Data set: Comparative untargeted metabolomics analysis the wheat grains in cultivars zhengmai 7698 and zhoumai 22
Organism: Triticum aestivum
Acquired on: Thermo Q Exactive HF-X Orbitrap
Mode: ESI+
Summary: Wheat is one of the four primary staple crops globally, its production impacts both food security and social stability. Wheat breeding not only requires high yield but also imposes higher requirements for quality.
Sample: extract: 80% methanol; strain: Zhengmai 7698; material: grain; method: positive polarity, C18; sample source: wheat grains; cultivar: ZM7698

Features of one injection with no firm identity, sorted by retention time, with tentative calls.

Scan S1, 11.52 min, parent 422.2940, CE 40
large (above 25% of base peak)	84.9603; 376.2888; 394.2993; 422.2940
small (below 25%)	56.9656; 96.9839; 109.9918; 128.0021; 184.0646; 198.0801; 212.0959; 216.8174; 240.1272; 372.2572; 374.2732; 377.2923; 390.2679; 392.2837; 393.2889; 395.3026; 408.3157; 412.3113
Mass differences fit CO to 394.2993, CH2O to 392.2837, CH2O2 to 376.2888.

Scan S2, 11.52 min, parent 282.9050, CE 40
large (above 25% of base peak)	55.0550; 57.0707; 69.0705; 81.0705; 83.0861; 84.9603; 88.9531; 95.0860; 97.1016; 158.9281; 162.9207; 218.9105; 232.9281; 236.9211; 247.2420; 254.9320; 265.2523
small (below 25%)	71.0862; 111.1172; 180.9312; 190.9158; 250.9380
Small ions: 81.0705 C6H9+, 71.0862 C5H11+, 69.0705 C5H9+, 57.0707 C4H9+, 55.0550 C4H7+. The spectrum may be mixed.

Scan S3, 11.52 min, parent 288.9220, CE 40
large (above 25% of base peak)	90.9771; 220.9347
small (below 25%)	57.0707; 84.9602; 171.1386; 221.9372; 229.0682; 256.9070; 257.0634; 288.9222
Reads as inorganic or metal-containing ion.

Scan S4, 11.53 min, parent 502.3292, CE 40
large (above 25% of base peak)	86.0969 [C5H12N+]; 502.3279 [C26H49NO6P+ (precursor)]
small (below 25%)	55.0550 [C4H7+]; 56.0502; 67.0549 [C5H7+]; 69.0707; 71.0736; 79.0549; 81.0705 [C6H9+]; 93.0703 [C7H9+]; 95.0860 [C7H11+]; 98.9846 [H4O4P+]; 109.1014; 125.0000 [C2H6O4P+]; 136.9998 [C3H6O4P+]; 163.0156 [C5H8O4P+]; 181.0268 [C5H10O5P+]; 184.0736 [C5H15NO4P+]; 299.0614; 369.2675; 443.2557 [C23H40O6P+ loss of C3H9N]; 471.2961
C26H49NO6P+; most likely C26H48NO6P as [M+H]+. No structure assigned. Class: Glycerophospholipids.

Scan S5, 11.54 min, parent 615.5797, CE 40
large (above 25% of base peak)	615.5811 [C38H76N2NaO2+ (precursor)]
small (below 25%)	67.0550 [C5H7+]; 81.0705 [C6H9+]; 93.0704 [C7H9+]; 95.0861 [C7H11+]; 300.9738
Likely CCCCCCCCCCCCCCCCCC(=O)NCCNC(=O)CCCCCCCCCCCCCCCCC or a close isomer (C38H76N2O2, [M+Na]+). Class: Fatty Acyls. This ion alone may not settle the call.

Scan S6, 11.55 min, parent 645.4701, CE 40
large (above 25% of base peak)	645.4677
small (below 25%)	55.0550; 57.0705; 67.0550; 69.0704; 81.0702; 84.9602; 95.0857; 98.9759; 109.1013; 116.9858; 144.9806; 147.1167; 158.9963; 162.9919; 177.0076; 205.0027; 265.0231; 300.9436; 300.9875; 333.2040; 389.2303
Small ions: 147.1167 C11H15+, 109.1013 C8H13+, 95.0857 C7H11+, 81.0702 C6H9+, 69.0704 C5H9+, 67.0550 C5H7+, 57.0705 C4H9+, 55.0550 C4H7+.

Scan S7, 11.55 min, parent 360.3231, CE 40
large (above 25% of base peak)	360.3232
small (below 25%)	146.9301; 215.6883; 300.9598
The ion is C22H43NNaO+. This ion alone may not settle the call.

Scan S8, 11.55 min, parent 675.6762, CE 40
large (above 25% of base peak)	338.3416 [C22H44NO+]
small (below 25%)	55.0549 [C4H7+]; 57.0707 [C4H9+]; 67.0543 [C5H7+]; 69.0706 [C5H9+]; 71.0856 [C5H11+]; 81.0704 [C6H9+]; 83.0860 [C6H11+]; 93.0697 [C7H9+]; 95.0860 [C7H11+]; 97.1016 [C7H13+]; 100.0752 [C5H10NO+]; 107.0849 [C8H11+]; 109.1004; 111.1165 [C8H15+]; 121.1002; 135.1160; 149.1315; 300.9650; 303.3031; 321.3148 [C22H41O+]; 339.3419
Best ion formula, uncertain: C44H87N2O2+.
